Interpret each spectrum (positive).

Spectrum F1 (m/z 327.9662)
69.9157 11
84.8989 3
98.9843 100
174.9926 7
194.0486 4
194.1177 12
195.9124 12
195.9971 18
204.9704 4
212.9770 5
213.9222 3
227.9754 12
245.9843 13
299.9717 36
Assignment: Likely inorganic or metal-containing ion.

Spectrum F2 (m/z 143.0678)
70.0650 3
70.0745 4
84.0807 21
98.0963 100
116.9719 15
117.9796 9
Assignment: Unknown.

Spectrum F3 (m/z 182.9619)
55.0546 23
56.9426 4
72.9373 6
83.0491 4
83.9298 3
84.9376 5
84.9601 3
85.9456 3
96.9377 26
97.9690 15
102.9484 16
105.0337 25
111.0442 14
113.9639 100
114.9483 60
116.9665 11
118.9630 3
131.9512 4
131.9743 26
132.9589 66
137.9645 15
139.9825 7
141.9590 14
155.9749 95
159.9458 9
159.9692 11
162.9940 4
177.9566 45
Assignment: Likely inorganic or metal-containing ion.

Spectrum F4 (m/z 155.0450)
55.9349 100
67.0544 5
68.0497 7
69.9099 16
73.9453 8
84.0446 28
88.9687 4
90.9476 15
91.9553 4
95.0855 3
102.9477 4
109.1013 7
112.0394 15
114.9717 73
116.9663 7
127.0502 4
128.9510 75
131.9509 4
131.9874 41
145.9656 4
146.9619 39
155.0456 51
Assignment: Ion formula probably C6H7N2O3+. The call may need more than this one scan. Much of the strong signal is not assigned to this ion.

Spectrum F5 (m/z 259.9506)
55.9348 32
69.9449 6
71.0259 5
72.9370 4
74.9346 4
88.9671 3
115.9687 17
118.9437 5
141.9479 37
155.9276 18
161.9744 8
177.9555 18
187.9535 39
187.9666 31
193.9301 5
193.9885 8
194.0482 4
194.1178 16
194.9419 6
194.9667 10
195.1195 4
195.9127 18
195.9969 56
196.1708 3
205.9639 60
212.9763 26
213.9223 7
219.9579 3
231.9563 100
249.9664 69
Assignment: Likely inorganic or metal-containing ion.

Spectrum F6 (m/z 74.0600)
56.0498 12 C3H6N+ (H2O lost)
57.0337 21 C3H5O+ (NH3 lost)
57.0700 3
70.1578 2
70.2523 5
70.8753 2
71.0290 6
74.0599 100 C3H8NO+ precursor
Assignment: C3H8NO+; most likely C3H7NO as [M+H]+. No structure assigned.
Candidates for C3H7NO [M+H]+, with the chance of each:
  Aminoacetone, CC(=O)CN, p=0.43
  Propanamide, CCC(N)=O, p=0.04
  3-Aminopropanal, NCCC=O, p=0.03
  not listed, p=0.50

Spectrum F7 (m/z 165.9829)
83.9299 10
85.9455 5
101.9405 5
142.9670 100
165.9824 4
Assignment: Likely inorganic or metal-containing ion.

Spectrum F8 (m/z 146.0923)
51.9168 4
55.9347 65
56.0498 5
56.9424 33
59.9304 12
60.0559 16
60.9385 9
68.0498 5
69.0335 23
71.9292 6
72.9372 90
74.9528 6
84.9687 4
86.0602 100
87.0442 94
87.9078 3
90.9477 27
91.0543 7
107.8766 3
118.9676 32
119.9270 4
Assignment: [M+H]+ of C5H11N3O2; best candidate, uncertain: 4-guanidinobutanoic acid, NC(N)=NCCCC(=O)O. Much of the strong signal is not assigned to this ion.

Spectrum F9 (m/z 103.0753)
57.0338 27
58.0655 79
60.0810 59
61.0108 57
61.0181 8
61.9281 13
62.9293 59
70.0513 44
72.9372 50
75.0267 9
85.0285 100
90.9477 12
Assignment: C5H11O2+; most likely C5H10O2 as [M+H]+. No structure assigned. Much of the strong signal is not assigned to this ion.

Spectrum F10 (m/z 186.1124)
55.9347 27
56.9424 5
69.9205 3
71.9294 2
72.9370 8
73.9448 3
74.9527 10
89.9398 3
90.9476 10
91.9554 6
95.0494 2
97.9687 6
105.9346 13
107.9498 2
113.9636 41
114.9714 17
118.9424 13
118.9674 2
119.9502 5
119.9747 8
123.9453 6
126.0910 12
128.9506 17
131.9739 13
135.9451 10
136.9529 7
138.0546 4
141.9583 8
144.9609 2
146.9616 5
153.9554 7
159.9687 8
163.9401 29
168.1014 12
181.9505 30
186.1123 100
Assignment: Likely inorganic or metal-containing ion.

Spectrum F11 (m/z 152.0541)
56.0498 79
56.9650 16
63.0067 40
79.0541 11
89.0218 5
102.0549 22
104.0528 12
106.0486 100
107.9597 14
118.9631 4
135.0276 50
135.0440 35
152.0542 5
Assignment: Precursor loses NH3 to 135.0276, CH2O2 to 106.0486. Low-mass fragments fit 102.0549 C4H8NO2+, 79.0541 C6H7+.

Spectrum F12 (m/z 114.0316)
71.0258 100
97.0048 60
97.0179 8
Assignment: Precursor loses NH3 to 97.0048, HNCO to 71.0258.

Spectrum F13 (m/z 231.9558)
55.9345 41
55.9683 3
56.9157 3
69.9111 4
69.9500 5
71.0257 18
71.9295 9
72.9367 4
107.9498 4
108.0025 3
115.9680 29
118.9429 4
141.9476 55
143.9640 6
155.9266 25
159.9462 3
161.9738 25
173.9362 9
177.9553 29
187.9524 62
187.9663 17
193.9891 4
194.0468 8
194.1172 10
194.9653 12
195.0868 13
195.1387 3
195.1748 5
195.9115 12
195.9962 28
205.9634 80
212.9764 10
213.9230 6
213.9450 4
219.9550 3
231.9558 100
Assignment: Likely inorganic or metal-containing ion.

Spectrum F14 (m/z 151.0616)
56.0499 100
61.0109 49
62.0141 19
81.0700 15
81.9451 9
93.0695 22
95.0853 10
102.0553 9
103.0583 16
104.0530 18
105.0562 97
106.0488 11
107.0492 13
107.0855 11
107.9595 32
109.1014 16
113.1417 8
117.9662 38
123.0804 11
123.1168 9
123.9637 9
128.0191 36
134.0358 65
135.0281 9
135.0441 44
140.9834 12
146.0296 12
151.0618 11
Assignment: Ion formula probably C6H7N4O+. The call may need more than this one scan.

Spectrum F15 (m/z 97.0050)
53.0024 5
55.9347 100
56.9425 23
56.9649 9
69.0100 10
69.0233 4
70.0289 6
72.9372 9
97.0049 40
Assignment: Likely inorganic or metal-containing ion.

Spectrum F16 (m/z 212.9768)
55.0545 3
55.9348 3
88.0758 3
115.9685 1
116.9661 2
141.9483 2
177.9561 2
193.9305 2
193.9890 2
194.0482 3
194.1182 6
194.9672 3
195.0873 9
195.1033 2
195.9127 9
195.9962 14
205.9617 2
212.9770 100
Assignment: Precursor loses H2O to 194.9672.
